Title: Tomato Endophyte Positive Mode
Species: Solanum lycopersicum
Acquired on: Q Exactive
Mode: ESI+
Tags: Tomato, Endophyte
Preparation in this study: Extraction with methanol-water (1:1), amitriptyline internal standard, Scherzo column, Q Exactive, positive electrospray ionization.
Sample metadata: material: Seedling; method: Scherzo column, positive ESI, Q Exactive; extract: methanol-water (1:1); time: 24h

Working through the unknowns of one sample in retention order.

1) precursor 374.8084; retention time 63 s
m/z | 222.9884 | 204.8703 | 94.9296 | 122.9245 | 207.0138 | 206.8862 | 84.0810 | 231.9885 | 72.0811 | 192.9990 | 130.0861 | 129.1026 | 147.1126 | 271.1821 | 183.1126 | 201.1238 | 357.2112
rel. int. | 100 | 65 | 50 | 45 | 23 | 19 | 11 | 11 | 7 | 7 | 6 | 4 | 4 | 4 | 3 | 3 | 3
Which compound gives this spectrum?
Reads as inorganic or metal-containing ion. A better scan would help confirm this.

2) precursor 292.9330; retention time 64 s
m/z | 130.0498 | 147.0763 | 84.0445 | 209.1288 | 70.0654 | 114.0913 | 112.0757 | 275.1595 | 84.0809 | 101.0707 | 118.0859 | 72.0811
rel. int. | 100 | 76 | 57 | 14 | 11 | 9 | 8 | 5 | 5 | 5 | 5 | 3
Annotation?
Reads as inorganic or metal-containing ion. A better scan would help confirm this.

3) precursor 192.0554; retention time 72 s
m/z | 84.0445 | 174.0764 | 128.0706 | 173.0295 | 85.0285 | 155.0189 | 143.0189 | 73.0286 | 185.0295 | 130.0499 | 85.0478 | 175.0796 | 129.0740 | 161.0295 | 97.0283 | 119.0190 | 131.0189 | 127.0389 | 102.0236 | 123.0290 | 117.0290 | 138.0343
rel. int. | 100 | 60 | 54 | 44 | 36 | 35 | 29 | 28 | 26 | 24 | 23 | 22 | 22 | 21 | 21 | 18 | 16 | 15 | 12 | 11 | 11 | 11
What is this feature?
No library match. No formula scored well. By mass alone: 130.0499 C5H8NO3+, 128.0706 C6H10NO2+, 85.0285 C4H5O2+, 84.0445 C4H6NO+, 73.0286 C3H5O2+. Possible markers: 84.0445 (glutamate or glutamine fragment).

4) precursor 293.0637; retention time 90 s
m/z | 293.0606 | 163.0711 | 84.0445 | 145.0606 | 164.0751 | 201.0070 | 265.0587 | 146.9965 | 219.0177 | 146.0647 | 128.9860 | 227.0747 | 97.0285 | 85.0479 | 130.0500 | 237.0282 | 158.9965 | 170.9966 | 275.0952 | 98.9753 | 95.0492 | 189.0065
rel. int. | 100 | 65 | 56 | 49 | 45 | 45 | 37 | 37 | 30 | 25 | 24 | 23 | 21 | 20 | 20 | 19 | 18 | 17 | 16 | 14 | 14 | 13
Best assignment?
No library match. No formula scored well. By mass alone: 145.0606 C5H9N2O3+, 130.0500 C5H8NO3+, 97.0285 C5H5O2+, 95.0492 C6H7O+, 84.0445 C4H6NO+. Possible markers: 84.0445 (glutamate or glutamine fragment).

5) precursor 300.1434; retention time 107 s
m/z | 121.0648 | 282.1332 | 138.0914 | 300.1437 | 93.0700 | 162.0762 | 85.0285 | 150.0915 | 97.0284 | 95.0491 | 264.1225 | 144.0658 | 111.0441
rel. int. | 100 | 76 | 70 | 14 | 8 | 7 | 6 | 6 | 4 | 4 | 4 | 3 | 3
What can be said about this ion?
Likely formula C14H21NO6 ([M+H]+, ion C14H22NO6+). A better scan would help confirm this.
Fragment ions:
  85.0285 = C4H5O2+
  93.0700 = C7H9+
  95.0491 = C6H7O+
  97.0284 = C5H5O2+
  121.0648 = C8H9O+
  138.0914 = C8H12NO+
  150.0915 = C9H12NO+
  162.0762 = C6H12NO4+
  264.1225 = C14H18NO4+ (loss of 2 H2O)
  282.1332 = C14H20NO5+ (loss of H2O)
  300.1437 = C14H22NO6+ precursor

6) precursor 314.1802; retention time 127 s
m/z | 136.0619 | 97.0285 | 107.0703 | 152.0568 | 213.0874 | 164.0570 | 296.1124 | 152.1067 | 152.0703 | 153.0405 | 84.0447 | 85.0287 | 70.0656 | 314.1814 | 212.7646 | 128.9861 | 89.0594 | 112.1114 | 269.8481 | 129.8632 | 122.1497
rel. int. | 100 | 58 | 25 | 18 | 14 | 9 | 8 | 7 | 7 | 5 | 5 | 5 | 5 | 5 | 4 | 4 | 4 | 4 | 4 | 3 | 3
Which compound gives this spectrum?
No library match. No formula scored well. By mass alone: 107.0703 C4H11O3+, 97.0285 C5H5O2+.

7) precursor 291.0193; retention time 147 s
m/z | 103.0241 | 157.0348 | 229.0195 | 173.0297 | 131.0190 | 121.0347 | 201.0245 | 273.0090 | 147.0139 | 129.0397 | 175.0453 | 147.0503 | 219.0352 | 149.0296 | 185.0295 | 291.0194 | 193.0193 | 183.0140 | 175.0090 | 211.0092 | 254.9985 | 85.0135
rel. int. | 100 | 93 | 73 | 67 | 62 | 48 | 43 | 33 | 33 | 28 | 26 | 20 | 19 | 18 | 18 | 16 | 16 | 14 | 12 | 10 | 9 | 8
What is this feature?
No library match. No formula scored well. Losses from the precursor: H2O to 273.0090.

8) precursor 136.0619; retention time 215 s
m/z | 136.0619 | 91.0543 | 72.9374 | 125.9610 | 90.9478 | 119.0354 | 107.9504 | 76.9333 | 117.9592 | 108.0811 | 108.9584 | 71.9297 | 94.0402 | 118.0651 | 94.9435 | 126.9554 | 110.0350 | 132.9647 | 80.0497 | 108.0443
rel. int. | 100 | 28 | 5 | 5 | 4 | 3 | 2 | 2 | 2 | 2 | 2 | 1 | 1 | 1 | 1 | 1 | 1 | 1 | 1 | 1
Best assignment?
Tentative composition C5H6N5+.

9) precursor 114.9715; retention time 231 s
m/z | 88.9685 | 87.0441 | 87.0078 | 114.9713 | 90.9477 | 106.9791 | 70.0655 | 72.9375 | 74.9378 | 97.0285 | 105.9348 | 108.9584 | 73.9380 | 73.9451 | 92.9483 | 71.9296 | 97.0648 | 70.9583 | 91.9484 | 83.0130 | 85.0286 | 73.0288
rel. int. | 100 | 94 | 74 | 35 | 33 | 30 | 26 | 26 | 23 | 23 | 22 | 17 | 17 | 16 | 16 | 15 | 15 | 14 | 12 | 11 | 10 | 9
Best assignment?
Reads as inorganic or metal-containing ion.

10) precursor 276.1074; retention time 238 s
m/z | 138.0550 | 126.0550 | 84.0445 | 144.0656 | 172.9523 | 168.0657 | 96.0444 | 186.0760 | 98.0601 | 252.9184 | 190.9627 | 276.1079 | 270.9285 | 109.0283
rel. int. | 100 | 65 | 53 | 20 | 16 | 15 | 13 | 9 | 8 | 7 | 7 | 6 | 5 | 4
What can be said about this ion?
[M+H-H2O]+ of C11H19NO8; probably N-Acetylmuramic Acid, CC(=O)NC1C(O)OC(CO)C(O)C1OC(C)C(=O)O or a near isomer. Class: Organooxygen compounds.
Fragment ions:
  84.0445 = C4H6NO+
  96.0444 = C5H6NO+
  98.0601 = C5H8NO+
  109.0283 = C6H5O2+
  126.0550 = C6H8NO2+
  138.0550 = C7H8NO2+
  144.0656 = C6H10NO3+
  168.0657 = C8H10NO3+
  186.0760 = C8H12NO4+ (loss of C3H6O3)
  276.1079 = C11H18NO7+ precursor
Possible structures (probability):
  N-Acetylmuramic Acid, CC(=O)NC1C(O)OC(CO)C(O)C1OC(C)C(=O)O as [M+H-H2O]+: 0.35
  CC(O)=NC1C2OCC(O2)C(O)C1OC(C)C(=O)O as [M+H]+: 0.17
  not listed: 0.48

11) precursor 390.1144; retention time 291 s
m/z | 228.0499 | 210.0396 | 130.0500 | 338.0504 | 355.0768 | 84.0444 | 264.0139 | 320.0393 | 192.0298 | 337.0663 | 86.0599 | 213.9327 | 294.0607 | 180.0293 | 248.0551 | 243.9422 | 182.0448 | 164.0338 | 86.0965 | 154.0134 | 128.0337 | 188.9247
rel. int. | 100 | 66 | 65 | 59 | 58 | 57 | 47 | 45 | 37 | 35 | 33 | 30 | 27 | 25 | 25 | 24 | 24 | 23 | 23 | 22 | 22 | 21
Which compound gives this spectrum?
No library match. Candidate ion formulas, none certain: C14H20N3O10+, score 0.66. If right, neutral C14H19N3O10, [M+H]+. Assuming C14H20N3O10+: assigned ions: 355.0768 C14H15N2O9+, 337.0663 C14H13N2O8+, 294.0607 C13H12NO7+, 264.0139 C11H6NO7+, 248.0551 C12H10NO5+, 228.0499 C9H10NO6+, 210.0396 C9H8NO5+, 192.0298 C9H6NO4+, 182.0448 C8H8NO4+, 180.0293 C8H6NO4+, 164.0338 C8H6NO3+, 154.0134 C6H4NO4+, 130.0500 C5H8NO3+, 128.0337 C5H6NO3+, 86.0965 C5H12N+, 86.0599 C4H8NO+, 84.0444 C4H6NO+. Losses from the precursor: H2O + NH3 to 355.0768.

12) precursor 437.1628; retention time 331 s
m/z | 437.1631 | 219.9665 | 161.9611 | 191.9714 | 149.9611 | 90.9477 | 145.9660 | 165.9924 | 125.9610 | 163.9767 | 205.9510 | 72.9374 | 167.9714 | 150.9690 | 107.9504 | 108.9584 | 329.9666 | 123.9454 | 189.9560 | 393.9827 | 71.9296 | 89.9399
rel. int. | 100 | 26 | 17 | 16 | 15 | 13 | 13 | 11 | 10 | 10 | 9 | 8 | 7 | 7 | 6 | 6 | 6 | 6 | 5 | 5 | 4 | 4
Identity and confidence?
Reads as iron adduct ion (FeC16H35N3O5S+).

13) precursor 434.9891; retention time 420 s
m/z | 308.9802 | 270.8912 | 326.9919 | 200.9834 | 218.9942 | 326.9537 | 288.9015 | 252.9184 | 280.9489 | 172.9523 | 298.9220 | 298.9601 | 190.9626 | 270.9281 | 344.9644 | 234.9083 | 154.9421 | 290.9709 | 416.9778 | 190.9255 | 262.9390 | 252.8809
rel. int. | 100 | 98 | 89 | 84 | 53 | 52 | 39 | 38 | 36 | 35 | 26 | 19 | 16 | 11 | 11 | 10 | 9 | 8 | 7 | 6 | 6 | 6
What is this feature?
Reads as inorganic or metal-containing ion.

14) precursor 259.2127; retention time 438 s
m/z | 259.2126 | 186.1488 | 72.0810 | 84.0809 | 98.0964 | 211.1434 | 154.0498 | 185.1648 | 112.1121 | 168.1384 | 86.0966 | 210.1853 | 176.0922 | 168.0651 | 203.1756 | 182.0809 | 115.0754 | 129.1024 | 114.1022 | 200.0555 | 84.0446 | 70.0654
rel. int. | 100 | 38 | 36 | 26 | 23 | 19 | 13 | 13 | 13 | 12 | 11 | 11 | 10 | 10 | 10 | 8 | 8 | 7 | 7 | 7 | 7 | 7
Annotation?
Tentative composition C12H27N4O2+.
Fragment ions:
  70.0654 = C4H8N+
  72.0810 = C4H10N+
  84.0446 = C4H6NO+
  84.0809 = C5H10N+
  86.0966 = C5H12N+
  98.0964 = C6H12N+
  112.1121 = C7H14N+
  114.1022 = C5H12N3+
  115.0754 = C6H11O2+
  129.1024 = C6H13N2O+
  168.1384 = C10H18NO+ (loss of C2H9N3O)
  185.1648 = C10H21N2O+ (loss of C2H6N2O)
  186.1488 = C10H20NO2+ (loss of C2H7N3)
  203.1756 = C10H23N2O2+ (loss of C2H4N2)
  259.2126 = C12H27N4O2+ precursor

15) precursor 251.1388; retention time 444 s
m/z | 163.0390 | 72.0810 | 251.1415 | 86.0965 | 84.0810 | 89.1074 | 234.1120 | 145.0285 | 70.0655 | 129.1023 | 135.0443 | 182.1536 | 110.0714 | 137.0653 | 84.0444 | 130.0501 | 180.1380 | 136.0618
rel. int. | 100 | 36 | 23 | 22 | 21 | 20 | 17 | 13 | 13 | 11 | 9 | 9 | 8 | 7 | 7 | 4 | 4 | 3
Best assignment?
Tentatively Caffeoyl putrescin, NCCCCNC(=O)C=Cc1ccc(O)c(O)c1 (C13H18N2O3, [M+H]+). Class: Cinnamic acids and derivatives.
Fragment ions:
  70.0655 = C4H8N+
  72.0810 = C4H10N+
  84.0444 = C4H6NO+
  84.0810 = C5H10N+
  86.0965 = C5H12N+
  89.1074 = C4H13N2+
  129.1023 = C6H13N2O+
  135.0443 = C8H7O2+
  163.0390 = C9H7O3+ (loss of C4H12N2)
  234.1120 = C13H16NO3+ (loss of NH3)
  251.1415 = C13H19N2O3+ precursor
Possible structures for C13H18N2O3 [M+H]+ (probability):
  Caffeoyl putrescin, NCCCCNC(=O)C=Cc1ccc(O)c(O)c1: 0.55
  not listed: 0.45

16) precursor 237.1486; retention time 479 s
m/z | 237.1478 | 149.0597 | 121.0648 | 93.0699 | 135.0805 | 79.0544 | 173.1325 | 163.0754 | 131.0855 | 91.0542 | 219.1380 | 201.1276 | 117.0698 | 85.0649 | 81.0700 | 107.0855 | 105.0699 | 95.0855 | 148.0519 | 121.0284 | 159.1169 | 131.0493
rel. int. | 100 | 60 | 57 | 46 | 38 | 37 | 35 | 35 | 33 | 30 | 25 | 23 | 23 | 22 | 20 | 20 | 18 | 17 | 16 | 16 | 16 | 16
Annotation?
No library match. No formula scored well. Losses from the precursor: H2O to 219.1380, 2 H2O to 201.1276, CH2O2 + H2O to 173.1325. By mass alone: 173.1325 C13H17+, 159.1169 C12H15+, 135.0805 C9H11O+, 131.0855 C10H11+, 121.0648 C8H9O+, 117.0698 C9H9+, 107.0855 C8H11+, 105.0699 C8H9+, 95.0855 C7H11+, 93.0699 C7H9+, 91.0542 C7H7+, 85.0649 C5H9O+, 81.0700 C6H9+, 79.0544 C6H7+. Possible markers: 91.0542 (benzyl or tropylium).

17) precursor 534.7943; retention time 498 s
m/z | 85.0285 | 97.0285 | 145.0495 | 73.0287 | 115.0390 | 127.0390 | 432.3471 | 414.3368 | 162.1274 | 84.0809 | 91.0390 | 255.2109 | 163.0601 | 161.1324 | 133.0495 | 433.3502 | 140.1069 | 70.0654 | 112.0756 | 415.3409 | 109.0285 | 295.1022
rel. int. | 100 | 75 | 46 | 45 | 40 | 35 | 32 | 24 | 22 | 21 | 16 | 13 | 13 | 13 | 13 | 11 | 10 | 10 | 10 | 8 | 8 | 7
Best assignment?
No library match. No formula scored well. By mass alone: 162.1274 C11H16N+, 161.1324 C12H17+, 140.1069 C8H14NO+, 127.0390 C6H7O3+, 115.0390 C5H7O3+, 112.0756 C6H10NO+, 109.0285 C6H5O2+, 97.0285 C5H5O2+, 91.0390 C3H7O3+, 85.0285 C4H5O2+, 84.0809 C5H10N+, 73.0287 C3H5O2+, 70.0654 C4H8N+. Possible markers: 84.0809 (lysine or pipecolate immonium).

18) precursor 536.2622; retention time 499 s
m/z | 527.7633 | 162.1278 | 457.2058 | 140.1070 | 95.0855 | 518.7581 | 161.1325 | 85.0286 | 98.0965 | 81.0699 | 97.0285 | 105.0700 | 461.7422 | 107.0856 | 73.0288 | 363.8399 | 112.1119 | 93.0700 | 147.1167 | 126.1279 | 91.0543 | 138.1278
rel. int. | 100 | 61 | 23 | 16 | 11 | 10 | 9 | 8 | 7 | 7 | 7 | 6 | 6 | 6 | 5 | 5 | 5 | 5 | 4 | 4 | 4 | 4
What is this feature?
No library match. No formula scored well. By mass alone: 162.1278 C11H16N+, 161.1325 C12H17+, 140.1070 C8H14NO+, 107.0856 C8H11+, 105.0700 C8H9+, 98.0965 C6H12N+, 97.0285 C5H5O2+, 95.0855 C7H11+, 85.0286 C4H5O2+, 81.0699 C6H9+, 73.0288 C3H5O2+.

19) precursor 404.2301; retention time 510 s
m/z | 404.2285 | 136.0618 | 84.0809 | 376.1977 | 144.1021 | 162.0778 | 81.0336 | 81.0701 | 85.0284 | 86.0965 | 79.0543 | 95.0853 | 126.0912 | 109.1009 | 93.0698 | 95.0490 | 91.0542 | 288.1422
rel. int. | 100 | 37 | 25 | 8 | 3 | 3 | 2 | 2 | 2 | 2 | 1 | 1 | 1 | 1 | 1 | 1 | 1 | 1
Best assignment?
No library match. Candidate ion formulas, none certain: C20H30N5O4+, score 0.16. By mass alone: 144.1021 C7H14NO2+, 136.0618 C5H6N5+, 84.0809 C5H10N+, 81.0701 C6H9+, 81.0336 C5H5O+. Possible markers: 136.0618 (protonated adenine), 84.0809 (lysine or pipecolate immonium).

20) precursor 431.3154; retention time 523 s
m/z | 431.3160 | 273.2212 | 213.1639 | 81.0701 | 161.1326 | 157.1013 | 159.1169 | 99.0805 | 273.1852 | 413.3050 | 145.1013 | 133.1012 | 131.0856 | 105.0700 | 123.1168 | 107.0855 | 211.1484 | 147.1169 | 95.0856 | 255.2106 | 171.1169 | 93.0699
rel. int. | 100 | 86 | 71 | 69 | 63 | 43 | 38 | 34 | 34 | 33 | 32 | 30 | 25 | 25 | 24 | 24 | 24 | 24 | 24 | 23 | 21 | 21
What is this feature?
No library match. No formula scored well. Losses from the precursor: H2O to 413.3050. By mass alone: 171.1169 C13H15+, 161.1326 C12H17+, 159.1169 C12H15+, 157.1013 C12H13+, 147.1169 C11H15+, 145.1013 C11H13+, 133.1012 C10H13+, 131.0856 C10H11+, 123.1168 C9H15+, 107.0855 C8H11+, 105.0700 C8H9+, 99.0805 C6H11O+, 95.0856 C7H11+, 93.0699 C7H9+, 81.0701 C6H9+.

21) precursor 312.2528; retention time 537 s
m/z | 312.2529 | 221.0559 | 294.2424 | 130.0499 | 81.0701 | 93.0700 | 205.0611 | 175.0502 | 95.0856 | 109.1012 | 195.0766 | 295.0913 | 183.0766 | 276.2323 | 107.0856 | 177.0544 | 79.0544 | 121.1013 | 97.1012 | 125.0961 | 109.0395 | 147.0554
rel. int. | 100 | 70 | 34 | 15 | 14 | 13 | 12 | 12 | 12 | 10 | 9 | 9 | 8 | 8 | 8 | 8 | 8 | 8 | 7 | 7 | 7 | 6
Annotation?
Composition C18H34NO3+; not identified further.
Fragment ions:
  79.0544 = C6H7+
  81.0701 = C6H9+
  93.0700 = C7H9+
  95.0856 = C7H11+
  97.1012 = C7H13+
  107.0856 = C8H11+
  109.1012 = C8H13+
  121.1013 = C9H13+
  125.0961 = C8H13O+
  130.0499 = C5H8NO3+
  276.2323 = C18H30NO+ (loss of 2 H2O)
  294.2424 = C18H32NO2+ (loss of H2O)
  312.2529 = C18H34NO3+ precursor

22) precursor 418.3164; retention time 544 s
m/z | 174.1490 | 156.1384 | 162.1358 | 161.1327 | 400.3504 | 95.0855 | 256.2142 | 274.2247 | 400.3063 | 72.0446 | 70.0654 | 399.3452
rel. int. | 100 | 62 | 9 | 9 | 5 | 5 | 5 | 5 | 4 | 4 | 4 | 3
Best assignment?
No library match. Candidate ion formulas, none certain: C22H44NO6+, score 0.87. If right, neutral C22H43NO6, [M+H]+. Assuming C22H44NO6+: fragment formulas: 400.3063 C22H42NO5+, 174.1490 C9H20NO2+, 161.1327 C12H17+, 156.1384 C9H18NO+, 95.0855 C7H11+.
